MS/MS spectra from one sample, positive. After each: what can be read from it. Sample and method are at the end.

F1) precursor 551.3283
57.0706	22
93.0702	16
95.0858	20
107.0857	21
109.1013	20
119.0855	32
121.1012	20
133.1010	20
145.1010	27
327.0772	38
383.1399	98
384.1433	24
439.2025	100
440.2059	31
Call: By mass alone: 145.1010 C11H13+, 133.1010 C10H13+, 121.1012 C9H13+, 119.0855 C9H11+, 109.1013 C8H13+, 107.0857 C8H11+, 95.0858 C7H11+, 93.0702 C7H9+. Observed at 56.1 min.

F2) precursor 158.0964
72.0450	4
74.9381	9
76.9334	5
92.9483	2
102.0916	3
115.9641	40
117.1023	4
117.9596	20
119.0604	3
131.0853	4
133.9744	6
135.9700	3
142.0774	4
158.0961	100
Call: Ion formula probably C11H12N+. This spectrum alone may not be enough to confirm it. Observed at 56.1 min.

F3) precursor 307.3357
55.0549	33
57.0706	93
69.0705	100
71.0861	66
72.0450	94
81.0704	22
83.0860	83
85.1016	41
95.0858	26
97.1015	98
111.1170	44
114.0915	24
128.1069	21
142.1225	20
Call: By mass alone: 111.1170 C8H15+, 97.1015 C7H13+, 95.0858 C7H11+, 85.1016 C6H13+, 83.0860 C6H11+, 81.0704 C6H9+. Observed at 56.2 min.

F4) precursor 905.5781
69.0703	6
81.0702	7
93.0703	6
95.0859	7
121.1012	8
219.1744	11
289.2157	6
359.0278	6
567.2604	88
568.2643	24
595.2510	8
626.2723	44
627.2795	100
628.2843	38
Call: Ion formula probably C55H77N4O7+. Observed at 56.2 min.

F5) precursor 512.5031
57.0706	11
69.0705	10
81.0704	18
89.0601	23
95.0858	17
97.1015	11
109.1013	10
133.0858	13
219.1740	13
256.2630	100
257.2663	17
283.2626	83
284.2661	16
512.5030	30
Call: Ion formula probably C32H66NO3+. This spectrum alone may not be enough to confirm it. (p = 0.72). Observed at 56.2 min.
Peaks: 57.0706 = C4H9+ | 69.0705 = C5H9+ | 81.0704 = C6H9+ | 95.0858 = C7H11+ | 97.1015 = C7H13+ | 109.1013 = C8H13+ | 219.1740 = C15H23O+ | 256.2630 = C16H34NO+ | 283.2626 = C18H35O2+ | 512.5030 = C32H66NO3+ (precursor)

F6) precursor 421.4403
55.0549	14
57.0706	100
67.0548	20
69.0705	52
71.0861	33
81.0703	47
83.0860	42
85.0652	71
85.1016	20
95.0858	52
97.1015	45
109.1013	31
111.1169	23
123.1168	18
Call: By mass alone: 123.1168 C9H15+, 111.1169 C8H15+, 109.1013 C8H13+, 97.1015 C7H13+, 95.0858 C7H11+, 85.1016 C6H13+, 85.0652 C5H9O+, 83.0860 C6H11+, 81.0703 C6H9+, 71.0861 C5H11+. Observed at 56.2 min.

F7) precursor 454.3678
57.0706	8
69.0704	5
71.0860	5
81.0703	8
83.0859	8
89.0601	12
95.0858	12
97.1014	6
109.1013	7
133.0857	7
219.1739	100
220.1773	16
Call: Ion formula probably C30H48NO2+. (p = 0.51). Observed at 56.2 min.
Peaks: 57.0706 = C4H9+ | 69.0704 = C5H9+ | 71.0860 = C5H11+ | 81.0703 = C6H9+ | 83.0859 = C6H11+ | 95.0858 = C7H11+ | 97.1014 = C7H13+ | 109.1013 = C8H13+ | 219.1739 = C15H23O+

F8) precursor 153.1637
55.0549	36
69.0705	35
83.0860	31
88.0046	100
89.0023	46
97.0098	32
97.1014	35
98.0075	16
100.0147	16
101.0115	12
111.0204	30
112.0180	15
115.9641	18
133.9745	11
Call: Ion formula probably C11H21+. Some main peaks are unassigned, so the spectrum may be mixed. Observed at 56.3 min.

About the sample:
Organism: Nelumbo nucifera
Instrument: Q Exactive
Study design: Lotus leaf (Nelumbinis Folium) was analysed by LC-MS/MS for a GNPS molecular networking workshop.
Material: leaf
Method: Q Exactive
Project: Workshop molecular network
Repository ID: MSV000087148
